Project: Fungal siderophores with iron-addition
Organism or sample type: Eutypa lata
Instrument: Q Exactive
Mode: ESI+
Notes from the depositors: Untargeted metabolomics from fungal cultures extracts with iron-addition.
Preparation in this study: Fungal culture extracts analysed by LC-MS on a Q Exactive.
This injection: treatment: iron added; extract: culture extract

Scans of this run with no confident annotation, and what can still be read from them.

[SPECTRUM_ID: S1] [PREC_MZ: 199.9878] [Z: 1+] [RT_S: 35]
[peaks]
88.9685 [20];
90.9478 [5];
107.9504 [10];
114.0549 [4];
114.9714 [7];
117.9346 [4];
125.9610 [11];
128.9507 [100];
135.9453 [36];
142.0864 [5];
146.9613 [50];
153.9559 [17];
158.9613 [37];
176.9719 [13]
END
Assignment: Likely inorganic or metal-containing ion. (p = 0.80)

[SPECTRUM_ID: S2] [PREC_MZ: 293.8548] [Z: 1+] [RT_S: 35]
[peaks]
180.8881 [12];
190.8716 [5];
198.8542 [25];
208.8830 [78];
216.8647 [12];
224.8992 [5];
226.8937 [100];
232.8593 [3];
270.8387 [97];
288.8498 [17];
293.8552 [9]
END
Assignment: Likely inorganic or metal-containing ion. (p = 0.80)

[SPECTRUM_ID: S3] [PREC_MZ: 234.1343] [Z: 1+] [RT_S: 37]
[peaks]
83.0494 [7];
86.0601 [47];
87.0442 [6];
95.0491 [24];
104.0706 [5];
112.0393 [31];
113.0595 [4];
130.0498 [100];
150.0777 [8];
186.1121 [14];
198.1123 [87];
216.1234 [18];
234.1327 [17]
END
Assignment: [M+H]+ of C10H19NO5, probably Hopantenic acid, CC(C)(CO)C(O)C(=O)NCCCC(=O)O. Likely class: Fatty Acyls. (p = 0.76).
Structure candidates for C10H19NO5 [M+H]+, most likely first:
- Hopantenic acid, CC(C)(CO)C(O)C(=O)NCCCC(=O)O 76%
- not listed 24%
Peak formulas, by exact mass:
- m/z 234.1327 C10H20NO5+ precursor
- m/z 216.1234 C10H18NO4+
- m/z 198.1123 C10H16NO3+
- m/z 186.1121 C9H16NO3+
- m/z 130.0498 C5H8NO3+ (*C(=O)NCCCC(=O)O)
- m/z 113.0595 C6H9O2+
- m/z 112.0393 C5H6NO2+
- m/z 104.0706 C4H10NO2+ (*NCCCC(=O)O)
- m/z 95.0491 C6H7O+
- m/z 87.0442 C4H7O2+ (*CCCC(=O)O)
- m/z 86.0601 C4H8NO+
- m/z 83.0494 C5H7O+

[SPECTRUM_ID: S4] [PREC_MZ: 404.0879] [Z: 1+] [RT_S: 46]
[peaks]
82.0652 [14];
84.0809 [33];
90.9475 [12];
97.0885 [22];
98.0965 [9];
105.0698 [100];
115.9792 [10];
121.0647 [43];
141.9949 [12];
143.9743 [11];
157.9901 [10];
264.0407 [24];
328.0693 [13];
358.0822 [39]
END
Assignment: Mass differences fit CH2O2 to 358.0822. Low-mass fragments fit 121.0647 C8H9O+, 105.0698 C8H9+, 98.0965 C6H12N+, 84.0809 C5H10N+, 82.0652 C5H8N+. Commonly read as 84.0809 (lysine or pipecolate immonium), though other structures fit.

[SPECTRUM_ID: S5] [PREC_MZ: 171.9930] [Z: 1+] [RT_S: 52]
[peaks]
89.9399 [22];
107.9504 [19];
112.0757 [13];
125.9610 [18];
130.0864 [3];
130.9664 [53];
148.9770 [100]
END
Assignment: Likely inorganic or metal-containing ion. (p = 0.80)

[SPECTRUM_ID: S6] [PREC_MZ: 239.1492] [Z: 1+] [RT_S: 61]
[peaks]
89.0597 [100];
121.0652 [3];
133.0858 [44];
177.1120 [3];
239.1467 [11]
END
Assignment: [M+H]+ of C10H22O6, probably pentaethylene glycol, OCCOCCOCCOCCOCCO. Likely class: Organooxygen compounds. (p = 0.89).
Structure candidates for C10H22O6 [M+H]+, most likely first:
- pentaethylene glycol, OCCOCCOCCOCCOCCO 89%
- not listed 11%
Peak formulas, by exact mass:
- m/z 239.1467 C10H23O6+ precursor
- m/z 133.0858 C6H13O3+ (*CCOCCOCCO)
- m/z 89.0597 C4H9O2+ (*CCOCCO)

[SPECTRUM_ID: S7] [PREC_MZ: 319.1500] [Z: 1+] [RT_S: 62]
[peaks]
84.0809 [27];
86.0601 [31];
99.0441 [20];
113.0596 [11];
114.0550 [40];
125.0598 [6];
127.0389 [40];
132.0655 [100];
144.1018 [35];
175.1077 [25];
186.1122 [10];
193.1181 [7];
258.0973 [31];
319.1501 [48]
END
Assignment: C13H23N2O7+; most likely C13H22N2O7 as [M+H]+. No structure assigned. (p = 0.73).
Structure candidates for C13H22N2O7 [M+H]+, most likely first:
- CC(=CC(=O)N(O)CCCC(C(=O)O)[N+](C)(C)[O-])CC(=O)O (in silico) 18%
- not listed 82%
Peak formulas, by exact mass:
- m/z 319.1501 C13H23N2O7+ precursor
- m/z 258.0973 C11H16NO6+
- m/z 193.1181 C7H17N2O4+
- m/z 186.1122 C9H16NO3+
- m/z 175.1077 C7H15N2O3+
- m/z 144.1018 C7H14NO2+
- m/z 132.0655 C5H10NO3+
- m/z 127.0389 C6H7O3+
- m/z 125.0598 C7H9O2+
- m/z 114.0550 C5H8NO2+
- m/z 113.0596 C6H9O2+
- m/z 99.0441 C5H7O2+
- m/z 86.0601 C4H8NO+
- m/z 84.0809 C5H10N+

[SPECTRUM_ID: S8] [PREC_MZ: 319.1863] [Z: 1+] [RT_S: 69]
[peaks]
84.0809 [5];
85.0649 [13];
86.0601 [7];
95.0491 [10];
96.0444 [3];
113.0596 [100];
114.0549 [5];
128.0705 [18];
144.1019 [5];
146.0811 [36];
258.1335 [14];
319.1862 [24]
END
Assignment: Best ion formula, uncertain: C14H27N2O6+. (p = 0.69).
Peak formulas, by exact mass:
- m/z 319.1862 C14H27N2O6+ precursor
- m/z 258.1335 C12H20NO5+
- m/z 146.0811 C6H12NO3+
- m/z 144.1019 C7H14NO2+
- m/z 128.0705 C6H10NO2+
- m/z 114.0549 C5H8NO2+
- m/z 113.0596 C6H9O2+
- m/z 95.0491 C6H7O+
- m/z 86.0601 C4H8NO+
- m/z 85.0649 C5H9O+
- m/z 84.0809 C5H10N+
